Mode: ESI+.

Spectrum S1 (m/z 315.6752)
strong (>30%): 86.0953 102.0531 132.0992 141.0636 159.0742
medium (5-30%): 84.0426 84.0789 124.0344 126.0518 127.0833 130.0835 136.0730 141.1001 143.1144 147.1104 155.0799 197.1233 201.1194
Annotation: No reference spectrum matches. Formula: undetermined. By mass alone: 102.0531 C4H8NO2+, 86.0953 C5H12N+, 84.0789 C5H10N+. Possible markers: 86.0953 (leucine or isoleucine immonium). It comes off at 0.9 min.

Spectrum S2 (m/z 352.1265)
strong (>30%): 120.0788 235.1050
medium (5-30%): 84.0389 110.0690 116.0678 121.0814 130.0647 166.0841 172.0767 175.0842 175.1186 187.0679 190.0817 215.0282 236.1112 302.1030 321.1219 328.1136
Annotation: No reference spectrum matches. Formula: undetermined. By mass alone: 130.0647 C9H8N+. It comes off at 1.3 min.

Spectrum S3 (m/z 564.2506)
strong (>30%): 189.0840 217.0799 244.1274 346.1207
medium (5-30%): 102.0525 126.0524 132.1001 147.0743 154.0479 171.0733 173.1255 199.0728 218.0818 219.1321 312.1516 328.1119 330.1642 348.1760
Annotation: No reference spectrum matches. Formula: undetermined. By mass alone: 102.0525 C4H8NO2+. It comes off at 1.5 min.

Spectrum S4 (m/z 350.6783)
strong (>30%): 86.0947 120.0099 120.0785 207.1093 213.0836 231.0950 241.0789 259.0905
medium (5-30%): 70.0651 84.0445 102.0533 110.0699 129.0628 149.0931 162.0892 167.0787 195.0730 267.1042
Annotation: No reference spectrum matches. Formula: undetermined. By mass alone: 102.0533 C4H8NO2+, 86.0947 C5H12N+, 84.0445 C4H6NO+, 70.0651 C4H8N+. Possible markers: 86.0947 (leucine or isoleucine immonium), 70.0651 (proline immonium). It comes off at 2.7 min.

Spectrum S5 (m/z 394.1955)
strong (>30%): 120.0784 201.1215 [C9H17N2O3+ (C10H11NO3 lost)] 279.1322 [C14H19N2O4+ (C5H9NO2 lost)]
medium (5-30%): 70.0642 [C4H8N+] 86.0949 [C5H12N+] 102.0541 [C4H8NO2+] 110.0688 [C5H8N3+] 136.0724 156.1006 [C8H14NO2+] 166.0841 [C9H12NO2+] 183.1100 [C9H15N2O2+] 183.1471 [C10H19N2O+] 189.0838 [C7H13N2O4+] 217.0800 [C8H13N2O5+ (C11H15NO lost)] 231.1107 [C13H15N2O2+ (C6H13NO4 lost)] 244.1640 [C11H22N3O3+ (C8H6O3 lost)] 249.1209 [C13H17N2O3+ (C6H11NO3 lost)] 280.1341
Annotation: Tentative composition C19H28N3O6+. Confidence 0.54. It comes off at 2.8 min.

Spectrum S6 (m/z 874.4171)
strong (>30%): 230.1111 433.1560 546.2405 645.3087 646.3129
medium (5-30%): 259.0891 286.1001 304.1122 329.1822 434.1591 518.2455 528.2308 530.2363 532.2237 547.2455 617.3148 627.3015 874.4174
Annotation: Tentative composition C36H60N9O16+. Confidence 0.77. It comes off at 2.8 min.

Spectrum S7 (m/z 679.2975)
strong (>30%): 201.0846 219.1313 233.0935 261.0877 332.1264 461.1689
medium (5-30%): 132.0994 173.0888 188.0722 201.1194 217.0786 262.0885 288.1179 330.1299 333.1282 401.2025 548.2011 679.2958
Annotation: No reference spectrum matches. Tentative formulas, best first: C40H43N2O8+ 0.10. It comes off at 2.8 min.

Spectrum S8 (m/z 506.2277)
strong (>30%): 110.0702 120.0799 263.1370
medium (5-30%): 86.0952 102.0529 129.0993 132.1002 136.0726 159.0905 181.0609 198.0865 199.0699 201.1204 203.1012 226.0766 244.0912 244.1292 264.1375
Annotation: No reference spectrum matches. Formula: undetermined. By mass alone: 102.0529 C4H8NO2+, 86.0952 C5H12N+. Possible markers: 86.0952 (leucine or isoleucine immonium). It comes off at 2.8 min.

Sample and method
Organism or sample type: Mus musculus
Instrument: impact
Preparation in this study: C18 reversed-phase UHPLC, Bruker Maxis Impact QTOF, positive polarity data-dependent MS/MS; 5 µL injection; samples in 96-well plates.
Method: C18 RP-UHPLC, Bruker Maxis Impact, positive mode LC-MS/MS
